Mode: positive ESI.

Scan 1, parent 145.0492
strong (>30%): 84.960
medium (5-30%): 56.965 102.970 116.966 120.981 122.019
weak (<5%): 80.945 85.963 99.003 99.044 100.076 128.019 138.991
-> Best ion formula, uncertain: C6H9O4+. Much of the strong signal is not assigned to this ion. The spectrum may be mixed. Retention time: 5.1 min. Energy setting: 40.

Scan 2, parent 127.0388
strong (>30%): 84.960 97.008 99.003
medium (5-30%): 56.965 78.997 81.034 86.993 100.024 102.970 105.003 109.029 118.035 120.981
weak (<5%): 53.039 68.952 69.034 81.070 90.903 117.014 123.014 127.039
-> Best ion formula, uncertain: C6H7O3+. Another ion of the same compound would help confirm this. Much of the strong signal is not assigned to this ion. The spectrum may be mixed. Retention time: 5.1 min. Energy setting: 40.

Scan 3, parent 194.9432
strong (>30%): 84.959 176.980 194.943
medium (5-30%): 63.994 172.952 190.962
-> Likely inorganic or metal-containing ion. Retention time: 5.1 min. Energy setting: 40.

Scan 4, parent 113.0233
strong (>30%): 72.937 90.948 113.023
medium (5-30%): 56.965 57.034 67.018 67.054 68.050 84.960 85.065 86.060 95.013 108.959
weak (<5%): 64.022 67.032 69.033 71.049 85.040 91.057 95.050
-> Best ion formula, uncertain: C5H5O3+. The call may need more than this one scan. The spectrum may be mixed. Retention time: 5.3 min. Energy setting: 40.

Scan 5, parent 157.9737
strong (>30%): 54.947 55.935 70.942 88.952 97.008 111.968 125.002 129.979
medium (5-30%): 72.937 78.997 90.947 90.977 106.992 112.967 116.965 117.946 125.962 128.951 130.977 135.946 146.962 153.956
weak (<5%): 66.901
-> Likely inorganic or metal-containing ion. The spectrum may be mixed. Retention time: 5.3 min. Energy setting: 40.

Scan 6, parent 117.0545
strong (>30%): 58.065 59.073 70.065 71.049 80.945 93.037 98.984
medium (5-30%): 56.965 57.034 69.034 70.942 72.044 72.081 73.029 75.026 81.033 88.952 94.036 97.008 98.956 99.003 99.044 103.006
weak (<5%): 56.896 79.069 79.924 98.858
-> Neutral losses: CH2O2 to 71.049. The spectrum may be mixed. Retention time: 5.3 min. Energy setting: 40.

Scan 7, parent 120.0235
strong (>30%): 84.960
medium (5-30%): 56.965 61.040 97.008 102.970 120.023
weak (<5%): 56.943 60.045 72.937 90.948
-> Likely inorganic or metal-containing ion. Retention time: 5.3 min. Energy setting: 40.

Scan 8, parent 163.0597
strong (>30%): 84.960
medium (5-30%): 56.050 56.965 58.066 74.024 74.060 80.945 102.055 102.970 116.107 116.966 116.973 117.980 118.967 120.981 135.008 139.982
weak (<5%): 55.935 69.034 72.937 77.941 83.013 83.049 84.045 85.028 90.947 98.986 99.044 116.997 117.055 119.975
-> Best ion formula, uncertain: C6H11O5+. Another ion of the same compound would help confirm this. Much of the strong signal is not assigned to this ion. The spectrum may be mixed. Retention time: 5.3 min. Energy setting: 40.

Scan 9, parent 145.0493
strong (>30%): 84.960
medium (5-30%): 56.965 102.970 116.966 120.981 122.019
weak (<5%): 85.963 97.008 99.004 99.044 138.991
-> Best ion formula, uncertain: C6H9O4+. Much of the strong signal is not assigned to this ion. The spectrum may be mixed. Retention time: 5.4 min. Energy setting: 40.

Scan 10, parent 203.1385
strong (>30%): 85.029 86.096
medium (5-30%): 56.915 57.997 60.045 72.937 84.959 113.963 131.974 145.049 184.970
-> Best ion formula, uncertain: C9H19N2O3+. The call may need more than this one scan. Retention time: 5.4 min. Energy setting: 40.
Peak formulas, by exact mass: 86.096 C5H12N+; 85.029 C4H5O2+; 60.045 C2H6NO+

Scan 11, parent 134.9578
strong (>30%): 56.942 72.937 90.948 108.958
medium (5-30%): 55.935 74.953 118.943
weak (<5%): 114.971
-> Likely inorganic or metal-containing ion. The spectrum may be mixed. Retention time: 5.5 min. Energy setting: 40.

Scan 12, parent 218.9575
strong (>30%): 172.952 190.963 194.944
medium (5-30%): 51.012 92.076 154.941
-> Likely inorganic or metal-containing ion. Retention time: 5.5 min. Energy setting: 40.

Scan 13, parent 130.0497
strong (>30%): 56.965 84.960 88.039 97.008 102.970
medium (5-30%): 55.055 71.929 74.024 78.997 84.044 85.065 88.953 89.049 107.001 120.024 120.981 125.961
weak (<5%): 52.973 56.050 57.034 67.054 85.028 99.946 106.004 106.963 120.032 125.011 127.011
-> The ion is C5H8NO3+. May be an in-source fragment. Much of the strong signal is not assigned to this ion. The spectrum may be mixed. Retention time: 5.6 min. Energy setting: 40.

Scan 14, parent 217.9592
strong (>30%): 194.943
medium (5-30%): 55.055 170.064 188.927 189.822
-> Likely inorganic or metal-containing ion. Retention time: 5.7 min. Energy setting: 40.

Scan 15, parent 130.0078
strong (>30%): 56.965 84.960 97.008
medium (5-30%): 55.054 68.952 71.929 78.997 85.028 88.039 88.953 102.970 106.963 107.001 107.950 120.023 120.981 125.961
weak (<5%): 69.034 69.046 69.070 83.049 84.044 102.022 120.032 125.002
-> Unknown. The spectrum may be mixed. Retention time: 5.7 min. Energy setting: 40.

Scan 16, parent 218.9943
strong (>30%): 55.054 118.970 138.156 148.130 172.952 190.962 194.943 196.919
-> Likely inorganic or metal-containing ion. Retention time: 5.8 min. Energy setting: 40.

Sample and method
Species: Canis lupus familiaris
Acquired on: Thermo Q Exactive Orbitrap
Material: serum
This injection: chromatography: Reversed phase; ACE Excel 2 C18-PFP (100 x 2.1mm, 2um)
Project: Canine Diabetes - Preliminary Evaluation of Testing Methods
